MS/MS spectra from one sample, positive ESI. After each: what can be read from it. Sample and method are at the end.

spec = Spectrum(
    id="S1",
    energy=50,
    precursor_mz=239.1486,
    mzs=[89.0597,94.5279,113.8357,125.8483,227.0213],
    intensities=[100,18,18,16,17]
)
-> Tentatively pentaethylene glycol, OCCOCCOCCOCCOCCO (C10H22O6, [M+H]+). Confidence 0.52. Elutes at 6.7 min.
Peak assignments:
- 89.0597 C4H9O2+
Possible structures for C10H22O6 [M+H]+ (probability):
- pentaethylene glycol, OCCOCCOCCOCCOCCO 0.52
- something else 0.48

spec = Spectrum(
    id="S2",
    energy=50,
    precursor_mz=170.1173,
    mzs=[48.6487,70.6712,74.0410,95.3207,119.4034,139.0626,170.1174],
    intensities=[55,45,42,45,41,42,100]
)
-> Best ion formula, uncertain: C9H16NO2+. This scan alone may not settle the call. Some main peaks are unassigned, so the spectrum may be mixed. Elutes at 6.7 min.

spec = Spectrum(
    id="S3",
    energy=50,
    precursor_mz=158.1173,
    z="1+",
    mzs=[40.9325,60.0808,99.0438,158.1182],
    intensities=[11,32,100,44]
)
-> C8H16NO2+; most likely C8H15NO2 as [M+H]+. No structure assigned. Confidence 0.77. Elutes at 6.7 min.
Peak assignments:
- 158.1182 C8H16NO2+ (precursor)
- 99.0438 C5H7O2+ (C3H9N lost)
- 60.0808 C3H10N+ (C5H6O2 lost)

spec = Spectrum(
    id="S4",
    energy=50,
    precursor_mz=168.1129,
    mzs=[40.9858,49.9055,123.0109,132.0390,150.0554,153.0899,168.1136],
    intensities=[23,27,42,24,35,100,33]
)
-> Best ion formula, uncertain: C8H14N3O+. This scan alone may not settle the call. The spectrum may be mixed. Elutes at 6.7 min.

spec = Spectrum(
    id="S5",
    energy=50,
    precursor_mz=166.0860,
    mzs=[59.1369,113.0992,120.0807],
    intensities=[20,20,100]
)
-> C9H12NO2+; most likely C9H11NO2 as [M+H]+. No structure assigned. This scan alone may not settle the call. Confidence 0.81. Elutes at 6.7 min.
Peak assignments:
- 120.0807 C8H10N+ (CH2O2 lost)
Possible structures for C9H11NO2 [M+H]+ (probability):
- Phenylalanine, NC(Cc1ccccc1)C(=O)O 0.13
- something else 0.87

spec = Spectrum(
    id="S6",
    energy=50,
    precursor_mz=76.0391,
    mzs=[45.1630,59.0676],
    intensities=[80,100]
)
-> Best ion formula, uncertain: C2H6NO2+. This scan alone may not settle the call. Elutes at 6.7 min.

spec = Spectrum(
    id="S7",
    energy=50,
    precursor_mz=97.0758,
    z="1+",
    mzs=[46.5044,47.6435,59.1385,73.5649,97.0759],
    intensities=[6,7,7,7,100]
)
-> Composition C5H9N2+; not identified further. This scan alone may not settle the call. Elutes at 6.7 min.

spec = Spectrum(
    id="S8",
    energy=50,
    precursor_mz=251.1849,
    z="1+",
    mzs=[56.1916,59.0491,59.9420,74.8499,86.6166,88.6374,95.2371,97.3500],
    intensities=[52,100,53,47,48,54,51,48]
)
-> Composition C12H27O5+; not identified further. This scan alone may not settle the call. Some main peaks are unassigned, so the spectrum may be mixed. Elutes at 6.7 min.

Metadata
Source: Homo sapiens (uninfected)
Instrument: Thermo Orbitrap Exploris 240
Sample: material: red blood cells; treatment: vehicle (DMSO); health: uninfected; time: 8 h; chromatography: HILIC; Atlantis Premier BEH Z-HILIC (100 x 2.1mm, 1.7um)
Title: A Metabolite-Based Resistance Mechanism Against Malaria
